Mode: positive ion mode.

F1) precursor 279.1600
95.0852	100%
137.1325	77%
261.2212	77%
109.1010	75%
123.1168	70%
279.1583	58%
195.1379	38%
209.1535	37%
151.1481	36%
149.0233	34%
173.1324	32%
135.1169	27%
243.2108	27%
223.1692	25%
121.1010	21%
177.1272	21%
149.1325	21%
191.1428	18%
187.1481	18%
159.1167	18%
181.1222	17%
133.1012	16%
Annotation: Small ions: 173.1324 C13H17+, 159.1167 C12H15+, 151.1481 C11H19+, 149.1325 C11H17+, 137.1325 C10H17+, 135.1169 C10H15+, 133.1012 C10H13+, 123.1168 C9H15+, 121.1010 C9H13+, 109.1010 C8H13+, 95.0852 C7H11+. Retention time: 8.5 min.

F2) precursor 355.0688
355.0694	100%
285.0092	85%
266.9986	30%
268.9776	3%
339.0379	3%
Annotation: Reads as siloxane background ion. Retention time: 8.6 min.

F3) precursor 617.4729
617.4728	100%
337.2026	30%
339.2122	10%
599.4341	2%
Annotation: Ion formula probably C36H66NaO6+. This scan alone may not settle the call. Retention time: 8.6 min.

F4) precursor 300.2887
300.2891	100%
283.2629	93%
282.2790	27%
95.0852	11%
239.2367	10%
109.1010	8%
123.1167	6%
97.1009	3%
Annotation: Likely Palmitoylethanolamide, CCCCCCCCCCCCCCCC(=O)NCCO or a close isomer (C18H37NO2, [M+H]+). Class: Organonitrogen compounds. Retention time: 8.7 min.
Candidates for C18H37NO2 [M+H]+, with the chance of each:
  Palmitoylethanolamide, CCCCCCCCCCCCCCCC(=O)NCCO, p=0.74
  2-aminoethyl hexadecanoate, CCCCCCCCCCCCCCCC(=O)OCCN, p=0.04
  not listed, p=0.22
Assigned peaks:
  300.2891: C18H38NO2+ precursor
  283.2629: C18H35O2+
  282.2790: C18H36NO+
  239.2367: C16H31O+
  123.1167: C9H15+
  109.1010: C8H13+
  95.0852: C7H11+

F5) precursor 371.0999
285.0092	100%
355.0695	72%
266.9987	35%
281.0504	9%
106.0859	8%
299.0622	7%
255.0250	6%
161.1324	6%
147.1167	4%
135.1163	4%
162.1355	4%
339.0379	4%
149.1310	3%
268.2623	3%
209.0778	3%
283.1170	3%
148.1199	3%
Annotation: Reads as siloxane background ion. Retention time: 8.7 min.

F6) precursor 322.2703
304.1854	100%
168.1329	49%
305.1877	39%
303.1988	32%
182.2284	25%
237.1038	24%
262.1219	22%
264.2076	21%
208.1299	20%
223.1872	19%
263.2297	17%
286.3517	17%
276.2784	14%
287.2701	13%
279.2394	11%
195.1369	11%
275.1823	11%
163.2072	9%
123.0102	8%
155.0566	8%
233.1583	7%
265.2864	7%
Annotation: The ion is C18H37NNaO2+. Another ion of the same compound would help confirm this. Much of the strong signal is not assigned to this ion. Retention time: 8.8 min.

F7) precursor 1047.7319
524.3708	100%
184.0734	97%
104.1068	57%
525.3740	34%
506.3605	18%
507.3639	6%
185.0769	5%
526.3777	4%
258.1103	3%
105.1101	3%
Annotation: The ion is C52H109N2O14P2+. Class: Glycerophospholipids. Retention time: 8.9 min.
Assigned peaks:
  184.0734: C5H15NO4P+
  104.1068: C5H14NO+

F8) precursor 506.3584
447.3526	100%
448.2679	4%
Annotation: The ion is C26H53NO6P+. This scan alone may not settle the call. Retention time: 8.9 min.

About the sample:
Species: Homo sapiens
MS platform: LTQ Velos ETD
Study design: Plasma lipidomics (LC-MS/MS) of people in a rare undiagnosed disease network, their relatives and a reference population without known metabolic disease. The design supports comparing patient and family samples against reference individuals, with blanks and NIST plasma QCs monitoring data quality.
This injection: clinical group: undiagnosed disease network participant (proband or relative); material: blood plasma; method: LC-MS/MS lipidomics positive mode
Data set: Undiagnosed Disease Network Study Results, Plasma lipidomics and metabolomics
